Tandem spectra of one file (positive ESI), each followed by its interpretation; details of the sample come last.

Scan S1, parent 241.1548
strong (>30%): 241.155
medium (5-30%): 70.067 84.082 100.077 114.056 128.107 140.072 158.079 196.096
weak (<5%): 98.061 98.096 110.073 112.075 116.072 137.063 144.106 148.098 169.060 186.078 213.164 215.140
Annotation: The ion is C12H21N2O3+. This scan alone may not settle the call. (p = 0.97). Observed at 18 s.
Annotated peaks: m/z 84.082 C5H10N+; m/z 98.061 C5H8NO+; m/z 98.096 C6H12N+; m/z 100.077 C5H10NO+; m/z 114.056 C5H8NO2+; m/z 116.072 C5H10NO2+; m/z 128.107 C7H14NO+; m/z 140.072 C7H10NO2+; m/z 148.098 C6H14NO3+ loss of C6H7N; m/z 215.140 C10H19N2O3+ loss of C2H2; m/z 241.155 precursor

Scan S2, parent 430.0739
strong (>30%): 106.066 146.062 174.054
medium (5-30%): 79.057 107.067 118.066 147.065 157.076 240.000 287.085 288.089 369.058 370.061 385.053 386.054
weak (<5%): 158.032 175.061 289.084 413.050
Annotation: Tentative composition C16H20N3O7S2+. (p = 0.67). Observed at 69 s.
Annotated peaks: m/z 106.066 C7H8N+; m/z 118.066 C8H8N+; m/z 240.000 C6H10NO5S2+; m/z 287.085 C15H15N2O2S+; m/z 369.058 C15H17N2O5S2+ loss of CH3NO2; m/z 385.053 C15H17N2O6S2+ loss of CH3NO; m/z 413.050 C16H17N2O7S2+ loss of NH3

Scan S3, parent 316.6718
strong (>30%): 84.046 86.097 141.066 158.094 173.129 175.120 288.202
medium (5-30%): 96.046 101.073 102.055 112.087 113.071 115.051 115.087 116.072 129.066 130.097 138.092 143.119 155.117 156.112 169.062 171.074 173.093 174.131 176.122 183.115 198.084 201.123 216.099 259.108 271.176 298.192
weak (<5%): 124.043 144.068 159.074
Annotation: Small ions: 116.072 C5H10NO2+, 115.087 C5H11N2O+, 115.051 C4H7N2O2+, 113.071 C5H9N2O+, 112.087 C5H10N3+, 102.055 C4H8NO2+, 86.097 C5H12N+. Observed at 28 s.

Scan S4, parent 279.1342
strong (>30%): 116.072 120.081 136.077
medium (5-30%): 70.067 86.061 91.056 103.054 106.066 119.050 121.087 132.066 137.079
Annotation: [M+H]+ of C14H18N2O4; a weak lead is tyrosyl-proline, NC(Cc1ccc(O)cc1)C(=O)N1CCCC1C(=O)O or something close to it. Likely class: Carboxylic acids and derivatives. (p = 0.67). Observed at 40 s.
Annotated peaks: m/z 86.061 C4H8NO+; m/z 103.054 C8H7+; m/z 106.066 C7H8N+; m/z 116.072 C5H10NO2+; m/z 119.050 C8H7O+; m/z 120.081 C8H10N+; m/z 132.066 C5H10NO3+; m/z 136.077 C8H10NO+
Candidates for C14H18N2O4 [M+H]+, with the chance of each: tyrosyl-proline, NC(Cc1ccc(O)cc1)C(=O)N1CCCC1C(=O)O 67%; NC(Cc1ccccc1)C(=O)N1CC(O)CC1C(=O)O 4%; other 29%

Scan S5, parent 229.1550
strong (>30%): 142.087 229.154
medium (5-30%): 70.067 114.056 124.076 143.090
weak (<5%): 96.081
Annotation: Tentatively Tmap, CC(C(=O)N1CCCC1C(=O)[O-])[N+](C)(C)C (C11H21N2O3, [M]+). (p = 0.68). Observed at 17 s.
Annotated peaks: m/z 96.081 C6H10N+; m/z 114.056 C5H8NO2+; m/z 124.076 C7H10NO+; m/z 142.087 C7H12NO2+ loss of C4H9NO; m/z 229.154 precursor
Candidates, with the chance of each: Tmap, CC(C(=O)N1CCCC1C(=O)[O-])[N+](C)(C)C as [M]+ 68%; C[N+](C)(C)CCC(=O)N1CCCC1C(=O)O as [M]+ (in silico) 3%; other 29%

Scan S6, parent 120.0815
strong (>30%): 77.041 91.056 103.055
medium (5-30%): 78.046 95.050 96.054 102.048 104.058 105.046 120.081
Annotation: Precursor loses NH3 to 103.055. Small ions: 103.055 C8H7+. Observed at 31 s.

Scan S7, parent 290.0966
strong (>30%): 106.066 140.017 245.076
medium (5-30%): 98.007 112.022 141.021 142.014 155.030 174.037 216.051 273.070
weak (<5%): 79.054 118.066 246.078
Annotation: Tentative composition C14H16N3O2S+. (p = 0.67). Observed at 108 s.
Annotated peaks: m/z 79.054 C6H7+; m/z 98.007 C4H4NS+; m/z 106.066 C7H8N+; m/z 112.022 C5H6NS+; m/z 118.066 C8H8N+; m/z 140.017 C6H6NOS+; m/z 174.037 C10H8NS+; m/z 245.076 C13H13N2OS+ loss of CH3NO; m/z 273.070 C14H13N2O2S+ loss of NH3

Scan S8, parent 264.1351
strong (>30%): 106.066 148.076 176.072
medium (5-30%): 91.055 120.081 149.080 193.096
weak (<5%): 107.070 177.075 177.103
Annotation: Small ions: 120.081 C8H10N+, 106.066 C7H8N+, 91.055 C7H7+. Observed at 50 s.

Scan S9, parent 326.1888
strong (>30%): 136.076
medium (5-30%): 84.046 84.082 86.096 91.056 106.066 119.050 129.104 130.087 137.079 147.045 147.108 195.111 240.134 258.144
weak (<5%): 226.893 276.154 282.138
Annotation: Small ions: 136.076 C8H10NO+, 130.087 C6H12NO2+, 106.066 C7H8N+. Observed at 131 s.

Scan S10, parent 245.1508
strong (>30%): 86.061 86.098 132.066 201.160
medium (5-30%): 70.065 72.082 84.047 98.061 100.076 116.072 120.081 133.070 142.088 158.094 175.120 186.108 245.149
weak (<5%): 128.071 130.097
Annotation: Small ions: 132.066 C5H10NO3+, 100.076 C5H10NO+, 98.061 C5H8NO+, 86.061 C4H8NO+, 70.065 C4H8N+. Observed at 27 s.

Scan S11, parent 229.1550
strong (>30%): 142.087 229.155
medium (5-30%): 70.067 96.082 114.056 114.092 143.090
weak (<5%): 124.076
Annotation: Tentatively Tmap, CC(C(=O)N1CCCC1C(=O)[O-])[N+](C)(C)C (C11H21N2O3, [M]+). (p = 0.69). Observed at 20 s.
Annotated peaks: m/z 96.082 C6H10N+; m/z 114.056 C5H8NO2+; m/z 114.092 C6H12NO+; m/z 124.076 C7H10NO+; m/z 142.087 C7H12NO2+ loss of C4H9NO; m/z 229.155 precursor
Candidates, with the chance of each: Tmap, CC(C(=O)N1CCCC1C(=O)[O-])[N+](C)(C)C as [M]+ 69%; C[N+](C)(C)CCC(=O)N1CCCC1C(=O)O as [M]+ (in silico) 3%; other 28%

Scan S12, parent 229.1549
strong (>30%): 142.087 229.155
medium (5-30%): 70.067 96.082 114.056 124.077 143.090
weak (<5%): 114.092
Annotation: Tentatively Tmap, CC(C(=O)N1CCCC1C(=O)[O-])[N+](C)(C)C (C11H21N2O3, [M]+). (p = 0.69). Observed at 23 s.
Annotated peaks: m/z 96.082 C6H10N+; m/z 114.056 C5H8NO2+; m/z 114.092 C6H12NO+; m/z 124.077 C7H10NO+; m/z 142.087 C7H12NO2+ loss of C4H9NO; m/z 229.155 precursor
Candidates, with the chance of each: Tmap, CC(C(=O)N1CCCC1C(=O)[O-])[N+](C)(C)C as [M]+ 69%; C[N+](C)(C)CCC(=O)N1CCCC1C(=O)O as [M]+ (in silico) 3%; other 28%

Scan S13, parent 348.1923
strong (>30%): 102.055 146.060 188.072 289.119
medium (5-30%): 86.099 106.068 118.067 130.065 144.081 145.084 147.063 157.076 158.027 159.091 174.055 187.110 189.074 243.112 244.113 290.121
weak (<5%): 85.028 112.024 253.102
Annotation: Likely formula C18H26N3O4 ([M]+, ion C18H26N3O4+). (p = 0.88). Observed at 145 s.
Annotated peaks: m/z 85.028 C4H5O2+; m/z 102.055 C4H8NO2+; m/z 130.065 C9H8N+; m/z 144.081 C10H10N+; m/z 146.060 C9H8NO+; m/z 157.076 C10H9N2+; m/z 159.091 C10H11N2+; m/z 174.055 C10H8NO2+; m/z 188.072 C11H10NO2+; m/z 289.119 C15H17N2O4+ loss of C3H9N
Candidates for C18H26N3O4 [M]+, with the chance of each: C[N+](C)(C)CC(O)CC(=O)NC(Cc1c[nH]c2ccccc12)C(=O)O (in silico) 19%; other 81%

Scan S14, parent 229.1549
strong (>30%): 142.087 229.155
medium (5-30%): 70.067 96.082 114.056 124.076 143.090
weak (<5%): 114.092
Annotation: Tentatively Tmap, CC(C(=O)N1CCCC1C(=O)[O-])[N+](C)(C)C (C11H21N2O3, [M]+). (p = 0.69). Observed at 18 s.
Annotated peaks: m/z 96.082 C6H10N+; m/z 114.056 C5H8NO2+; m/z 114.092 C6H12NO+; m/z 124.076 C7H10NO+; m/z 142.087 C7H12NO2+ loss of C4H9NO; m/z 229.155 precursor
Candidates, with the chance of each: Tmap, CC(C(=O)N1CCCC1C(=O)[O-])[N+](C)(C)C as [M]+ 69%; C[N+](C)(C)CCC(=O)N1CCCC1C(=O)O as [M]+ (in silico) 3%; other 28%

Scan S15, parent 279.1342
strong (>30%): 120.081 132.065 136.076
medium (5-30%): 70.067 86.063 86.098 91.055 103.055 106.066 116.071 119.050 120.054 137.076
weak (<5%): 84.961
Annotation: [M+H]+ of C14H18N2O4; a weak lead is tyrosyl-proline, NC(Cc1ccc(O)cc1)C(=O)N1CCCC1C(=O)O or something close to it. Likely class: Carboxylic acids and derivatives. (p = 0.66). Observed at 42 s.
Annotated peaks: m/z 91.055 C7H7+; m/z 103.055 C8H7+; m/z 106.066 C7H8N+; m/z 116.071 C5H10NO2+; m/z 119.050 C8H7O+; m/z 120.081 C8H10N+; m/z 132.065 C5H10NO3+; m/z 136.076 C8H10NO+
Candidates for C14H18N2O4 [M+H]+, with the chance of each: tyrosyl-proline, NC(Cc1ccc(O)cc1)C(=O)N1CCCC1C(=O)O 66%; NC(Cc1ccccc1)C(=O)N1CC(O)CC1C(=O)O 4%; other 30%

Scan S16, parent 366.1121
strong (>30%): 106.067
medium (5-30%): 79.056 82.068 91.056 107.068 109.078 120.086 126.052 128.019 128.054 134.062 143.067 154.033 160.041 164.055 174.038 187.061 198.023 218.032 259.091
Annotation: Likely formula C16H19N3O5S ([M+H]+, ion C16H20N3O5S+). (p = 0.86). Observed at 136 s.
Annotated peaks: m/z 106.067 C7H8N+; m/z 120.086 C5H14NS+; m/z 128.054 C6H10NS+; m/z 154.033 C7H8NOS+; m/z 174.038 C10H8NS+; m/z 187.061 C8H11O5+; m/z 198.023 C8H8NO3S+; m/z 259.091 C14H15N2OS+
Candidates for C16H19N3O5S [M+H]+, with the chance of each: cefroxadine, COC1=C(C(=O)O)N2C(=O)C(NC(=O)C(N)C3=CCC=CC3)C2SC1 14%; CC1(C)C(C(=O)O)N2C(=O)C(NC(=O)C(N)c3ccccc3)C2S1=O 3%; other 83%

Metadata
Organism: Acinonyx jubatus
Mass spectrometer: maXis
Preparation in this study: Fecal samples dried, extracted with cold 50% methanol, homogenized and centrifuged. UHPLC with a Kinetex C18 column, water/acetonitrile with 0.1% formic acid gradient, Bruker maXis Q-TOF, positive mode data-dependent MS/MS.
Sample: treatment: diet transition phase 3; extract: 50% methanol; material: feces; method: C18 UHPLC, maXis Q-TOF, positive mode
Study: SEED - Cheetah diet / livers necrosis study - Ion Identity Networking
